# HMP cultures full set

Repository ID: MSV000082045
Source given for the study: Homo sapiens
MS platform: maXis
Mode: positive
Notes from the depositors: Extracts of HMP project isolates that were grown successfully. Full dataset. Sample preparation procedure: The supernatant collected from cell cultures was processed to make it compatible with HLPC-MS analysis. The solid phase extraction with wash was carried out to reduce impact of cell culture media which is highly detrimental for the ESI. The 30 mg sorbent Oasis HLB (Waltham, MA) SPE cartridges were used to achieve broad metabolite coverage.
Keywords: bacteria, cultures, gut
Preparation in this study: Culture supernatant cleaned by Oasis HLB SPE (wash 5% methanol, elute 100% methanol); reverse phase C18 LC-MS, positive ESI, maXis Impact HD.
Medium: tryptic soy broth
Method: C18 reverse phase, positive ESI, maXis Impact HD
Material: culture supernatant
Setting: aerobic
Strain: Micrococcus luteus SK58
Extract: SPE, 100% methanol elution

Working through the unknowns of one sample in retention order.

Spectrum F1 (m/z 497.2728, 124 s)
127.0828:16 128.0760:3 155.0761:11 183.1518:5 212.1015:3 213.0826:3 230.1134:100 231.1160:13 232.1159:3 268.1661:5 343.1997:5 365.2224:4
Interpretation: Tentatively CCC(C)C(NC(=O)C1CCCN1C(=O)CN)C(=O)N1CCCC1C(=O)NC(CC(N)=O)C(=O)O or a related isomer (C22H36N6O7, [M+H]+). Class: Polypeptides. (p = 0.52).
Chance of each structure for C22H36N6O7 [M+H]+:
  CCC(C)C(NC(=O)C1CCCN1C(=O)CN)C(=O)N1CCCC1C(=O)NC(CC(N)=O)C(=O)O 0.30
  CC(C)CC(NC(=O)C1CCCN1C(=O)CN)C(=O)N1CCCC1C(=O)NC(CC(N)=O)C(=O)O (in silico) 0.10
  none of these 0.60
Peaks:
  230.1134 = C9H16N3O4+
  343.1997 = C20H27N2O3+ loss of C2H10N4O4

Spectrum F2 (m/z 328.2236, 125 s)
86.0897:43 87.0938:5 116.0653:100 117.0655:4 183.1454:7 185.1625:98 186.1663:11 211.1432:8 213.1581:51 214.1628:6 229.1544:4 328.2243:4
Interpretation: The ion is C16H30N3O4+. This scan alone may not settle the call. Much of the strong signal is not assigned to this ion.

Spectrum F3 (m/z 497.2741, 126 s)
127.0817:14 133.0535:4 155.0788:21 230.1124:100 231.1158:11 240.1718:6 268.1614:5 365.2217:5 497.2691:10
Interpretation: Tentatively CCC(C)C(NC(=O)C1CCCN1C(=O)CN)C(=O)N1CCCC1C(=O)NC(CC(N)=O)C(=O)O or a related isomer (C22H36N6O7, [M+H]+). Class: Polypeptides. (p = 0.52).
Chance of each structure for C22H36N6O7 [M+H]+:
  CCC(C)C(NC(=O)C1CCCN1C(=O)CN)C(=O)N1CCCC1C(=O)NC(CC(N)=O)C(=O)O 0.30
  CC(C)CC(NC(=O)C1CCCN1C(=O)CN)C(=O)N1CCCC1C(=O)NC(CC(N)=O)C(=O)O (in silico) 0.10
  none of these 0.60
Peaks:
  155.0788 = C5H9N5O+•
  230.1124 = C9H16N3O4+
  268.1614 = C8H22N5O5+
  497.2691 = C22H37N6O7+ (precursor)

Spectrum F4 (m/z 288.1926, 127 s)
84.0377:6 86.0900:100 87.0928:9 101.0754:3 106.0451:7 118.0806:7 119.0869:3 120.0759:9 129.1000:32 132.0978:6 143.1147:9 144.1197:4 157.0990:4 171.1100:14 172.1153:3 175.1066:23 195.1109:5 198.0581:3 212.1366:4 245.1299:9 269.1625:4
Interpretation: Tentative composition C13H26N3O4+. This scan alone may not settle the call. Much of the strong signal is not assigned to this ion.

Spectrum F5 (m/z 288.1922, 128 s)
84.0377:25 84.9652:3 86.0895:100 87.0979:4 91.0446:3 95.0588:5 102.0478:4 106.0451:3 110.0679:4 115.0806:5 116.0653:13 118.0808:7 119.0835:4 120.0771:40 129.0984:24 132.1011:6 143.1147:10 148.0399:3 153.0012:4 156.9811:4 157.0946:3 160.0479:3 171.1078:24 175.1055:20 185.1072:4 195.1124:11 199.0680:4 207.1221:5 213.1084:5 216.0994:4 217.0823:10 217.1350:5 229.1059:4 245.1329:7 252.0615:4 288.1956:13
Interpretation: Tentative composition C13H26N3O4+. This scan alone may not settle the call. Much of the strong signal is not assigned to this ion.

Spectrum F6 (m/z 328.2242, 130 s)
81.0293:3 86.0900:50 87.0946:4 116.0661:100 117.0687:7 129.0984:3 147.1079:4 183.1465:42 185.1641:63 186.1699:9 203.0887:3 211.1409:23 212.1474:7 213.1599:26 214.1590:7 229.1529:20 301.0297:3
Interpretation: The ion is C16H30N3O4+. This scan alone may not settle the call. Much of the strong signal is not assigned to this ion.

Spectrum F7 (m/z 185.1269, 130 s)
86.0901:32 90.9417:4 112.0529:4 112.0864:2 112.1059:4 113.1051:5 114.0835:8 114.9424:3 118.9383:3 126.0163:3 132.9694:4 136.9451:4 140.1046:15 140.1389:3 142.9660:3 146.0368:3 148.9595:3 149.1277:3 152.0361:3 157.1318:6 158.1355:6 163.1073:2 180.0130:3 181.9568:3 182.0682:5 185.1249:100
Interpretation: Precursor loses CO to 157.1318, CH3NO to 140.1046. Low-mass fragments fit 149.1277 C6H17N2O2+.

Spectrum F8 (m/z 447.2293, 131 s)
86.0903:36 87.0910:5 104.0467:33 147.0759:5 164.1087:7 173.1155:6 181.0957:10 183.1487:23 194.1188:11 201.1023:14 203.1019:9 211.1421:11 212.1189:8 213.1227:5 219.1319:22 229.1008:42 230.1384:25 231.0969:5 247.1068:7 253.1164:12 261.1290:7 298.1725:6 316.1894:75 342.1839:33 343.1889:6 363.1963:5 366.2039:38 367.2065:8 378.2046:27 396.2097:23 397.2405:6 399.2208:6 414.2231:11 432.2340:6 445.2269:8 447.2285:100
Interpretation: Ion C19H35N4O6S+, likely [M+H]+ of C19H34N4O6S; structure open. This scan alone may not settle the call. (p = 0.88).
Peaks:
  147.0759 = C5H11N2O3+
  181.0957 = C9H13N2O2+
  183.1487 = C10H19N2O+
  201.1023 = C12H13N2O+
  203.1019 = C8H15N2O4+
  211.1421 = C11H19N2O2+
  213.1227 = C10H17N2O3+
  219.1319 = C9H19N2O4+
  230.1384 = C11H20NO4+
  231.0969 = C9H15N2O5+
  253.1164 = C12H17N2O4+ loss of C7H18N2O2S
  261.1290 = C16H21OS+ loss of C3H14N4O5
  342.1839 = C16H28N3O3S+ loss of C3H7NO3
  378.2046 = C16H32N3O5S+ loss of C3H3NO
  396.2097 = C19H30N3O6+ loss of H5NS
  397.2405 = C19H33N4O5+ loss of H2OS
  399.2208 = C18H31N4O6+ loss of CH4S

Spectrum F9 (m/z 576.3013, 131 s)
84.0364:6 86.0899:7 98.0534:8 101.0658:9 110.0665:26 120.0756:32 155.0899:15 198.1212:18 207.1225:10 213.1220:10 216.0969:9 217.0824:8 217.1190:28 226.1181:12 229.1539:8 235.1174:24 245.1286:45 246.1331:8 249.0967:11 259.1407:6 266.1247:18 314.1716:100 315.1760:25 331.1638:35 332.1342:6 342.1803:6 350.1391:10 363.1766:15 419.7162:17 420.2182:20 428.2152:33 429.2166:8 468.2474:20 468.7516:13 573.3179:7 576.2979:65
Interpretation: Tentative composition C28H42N5O8+. This scan alone may not settle the call. (p = 0.69).
Peaks:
  120.0756 = C3H10N3O2+
  213.1220 = C10H17N2O3+
  216.0969 = C8H14N3O4+
  217.0824 = C8H13N2O5+
  217.1190 = C9H17N2O4+
  226.1181 = C10H16N3O3+
  229.1539 = C11H21N2O3+
  245.1286 = C14H17N2O2+
  331.1638 = C18H23N2O4+
  342.1803 = C19H24N3O3+
  420.2182 = C26H30NO4+ loss of C2H12N4O4
  576.2979 = C28H42N5O8+ (precursor)

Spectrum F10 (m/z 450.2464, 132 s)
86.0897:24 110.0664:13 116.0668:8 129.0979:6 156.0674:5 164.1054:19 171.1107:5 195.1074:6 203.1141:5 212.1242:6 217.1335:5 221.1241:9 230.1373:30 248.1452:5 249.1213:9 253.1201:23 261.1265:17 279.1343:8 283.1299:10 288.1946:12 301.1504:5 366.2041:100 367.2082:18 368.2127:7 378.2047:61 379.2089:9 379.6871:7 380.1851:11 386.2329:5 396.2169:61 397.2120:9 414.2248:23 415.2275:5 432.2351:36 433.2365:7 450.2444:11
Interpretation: Tentative composition C19H36N3O9+.

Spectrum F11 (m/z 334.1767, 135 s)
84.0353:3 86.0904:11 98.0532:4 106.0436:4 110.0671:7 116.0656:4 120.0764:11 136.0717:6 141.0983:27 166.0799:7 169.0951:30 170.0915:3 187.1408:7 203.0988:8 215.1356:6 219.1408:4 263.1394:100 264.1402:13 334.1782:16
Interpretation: Ion C17H24N3O4+, likely [M+H]+ of C17H23N3O4; structure open. This scan alone may not settle the call. (p = 0.91).
Chance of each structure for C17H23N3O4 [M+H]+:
  Phe-Ala-Pro, CC(NC(=O)C(N)Cc1ccccc1)C(=O)N1CCCC1C(=O)O 0.19
  Ala-Phe-Pro, CC(N)C(=O)NC(Cc1ccccc1)C(=O)N1CCCC1C(=O)O 0.15
  none of these 0.66
Peaks:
  120.0764 = C3H10N3O2+
  136.0717 = C3H10N3O3+ loss of C14H14O
  263.1394 = C14H19N2O3+ loss of C3H5NO
  334.1782 = C17H24N3O4+ (precursor)

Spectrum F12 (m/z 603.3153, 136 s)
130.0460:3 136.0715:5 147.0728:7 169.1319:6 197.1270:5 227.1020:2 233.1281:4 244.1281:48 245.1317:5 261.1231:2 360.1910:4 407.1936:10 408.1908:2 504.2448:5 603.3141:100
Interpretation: [M+H]+ of C29H42N6O8; probably CC(C)C(N)C(=O)N1CCCC1C(=O)NC(Cc1ccc(O)cc1)C(=O)N1CCCC1C(=O)NC(CCC(N)=O)C(=O)O or a near isomer. Class: Polypeptides. (p = 0.77).
Chance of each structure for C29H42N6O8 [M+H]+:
  CC(C)C(N)C(=O)N1CCCC1C(=O)NC(Cc1ccc(O)cc1)C(=O)N1CCCC1C(=O)NC(CCC(N)=O)C(=O)O 0.77
  none of these 0.23
Peaks:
  136.0715 = C3H10N3O3+
  197.1270 = C10H17N2O2+
  233.1281 = C13H17N2O2+
  244.1281 = C10H18N3O4+
  360.1910 = C19H26N3O4+
  504.2448 = C24H34N5O7+ loss of C5H9NO
  603.3141 = C29H43N6O8+ (precursor)

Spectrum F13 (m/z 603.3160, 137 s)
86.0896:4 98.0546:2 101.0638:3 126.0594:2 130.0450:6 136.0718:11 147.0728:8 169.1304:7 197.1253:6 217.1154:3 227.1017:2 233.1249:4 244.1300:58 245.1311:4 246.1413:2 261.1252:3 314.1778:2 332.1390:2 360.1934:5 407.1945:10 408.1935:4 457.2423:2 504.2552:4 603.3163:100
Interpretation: [M+H]+ of C29H42N6O8; probably CC(C)C(N)C(=O)N1CCCC1C(=O)NC(Cc1ccc(O)cc1)C(=O)N1CCCC1C(=O)NC(CCC(N)=O)C(=O)O or a near isomer. Class: Polypeptides. (p = 0.75).
Chance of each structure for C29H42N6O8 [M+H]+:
  CC(C)C(N)C(=O)N1CCCC1C(=O)NC(Cc1ccc(O)cc1)C(=O)N1CCCC1C(=O)NC(CCC(N)=O)C(=O)O 0.75
  none of these 0.25
Peaks:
  136.0718 = C3H10N3O3+
  197.1253 = C5H17N4O4+
  603.3163 = C29H43N6O8+ (precursor)

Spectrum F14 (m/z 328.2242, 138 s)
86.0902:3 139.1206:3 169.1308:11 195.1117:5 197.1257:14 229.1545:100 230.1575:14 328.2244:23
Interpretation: Tentatively Ile-Pro-Val, CCC(C)C(N)C(=O)N1CCCC1C(=O)NC(C(=O)O)C(C)C or a related isomer (C16H29N3O4, [M+H]+). This scan alone may not settle the call. (p = 0.52).
Chance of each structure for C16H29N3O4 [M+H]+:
  Ile-Pro-Val, CCC(C)C(N)C(=O)N1CCCC1C(=O)NC(C(=O)O)C(C)C 0.25
  Leu-Pro-Val, CC(C)CC(N)C(=O)N1CCCC1C(=O)NC(C(=O)O)C(C)C 0.11
  none of these 0.64
Peaks:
  195.1117 = C10H15N2O2+ loss of C6H15NO2
  229.1545 = C11H21N2O3+ loss of C5H9NO
  328.2244 = C16H30N3O4+ (precursor)

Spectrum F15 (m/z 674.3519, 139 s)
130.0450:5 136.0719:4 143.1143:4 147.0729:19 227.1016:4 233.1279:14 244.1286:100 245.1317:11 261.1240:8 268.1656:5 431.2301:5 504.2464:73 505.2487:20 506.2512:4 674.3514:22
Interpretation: Tentatively CC(N)C(=O)NC(C(=O)N1CCCC1C(=O)NC(Cc1ccc(O)cc1)C(=O)N1CCCC1C(=O)NC(CCC(N)=O)C(=O)O)C(C)C or a related isomer (C32H47N7O9, [M+H]+). (p = 0.51).
Chance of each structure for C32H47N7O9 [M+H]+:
  CC(N)C(=O)NC(C(=O)N1CCCC1C(=O)NC(Cc1ccc(O)cc1)C(=O)N1CCCC1C(=O)NC(CCC(N)=O)C(=O)O)C(C)C 0.51
  none of these 0.49
Peaks:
  136.0719 = C3H10N3O3+
  233.1279 = C13H17N2O2+
  261.1240 = C14H17N2O3+
  268.1656 = C13H22N3O3+
  674.3514 = C32H48N7O9+ (precursor)

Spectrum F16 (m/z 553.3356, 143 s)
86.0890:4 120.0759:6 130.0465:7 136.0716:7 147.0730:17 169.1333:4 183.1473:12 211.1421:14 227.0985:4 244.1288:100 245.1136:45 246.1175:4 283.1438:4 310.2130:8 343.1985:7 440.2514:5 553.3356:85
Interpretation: Tentatively CC(C)CC(N)C(=O)N1CCCC1C(=O)NC(C(=O)N1CCCC1C(=O)NC(CCC(N)=O)C(=O)O)C(C)C or a related isomer (C26H44N6O7, [M+H]+). (p = 0.58).
Chance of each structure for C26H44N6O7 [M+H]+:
  CC(C)CC(N)C(=O)N1CCCC1C(=O)NC(C(=O)N1CCCC1C(=O)NC(CCC(N)=O)C(=O)O)C(C)C 0.58
  CCC(C)C(N)C(=O)N1CCCC1C(=O)NC(C(=O)N1CCCC1C(=O)NC(CCC(N)=O)C(=O)O)C(C)C (in silico) 0.05
  none of these 0.37
Peaks:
  120.0759 = C3H10N3O2+
  136.0716 = C3H10N3O3+
  169.1333 = C9H17N2O+
  244.1288 = C10H18N3O4+
  283.1438 = C17H19N2O2+
  553.3356 = C26H45N6O7+ (precursor)
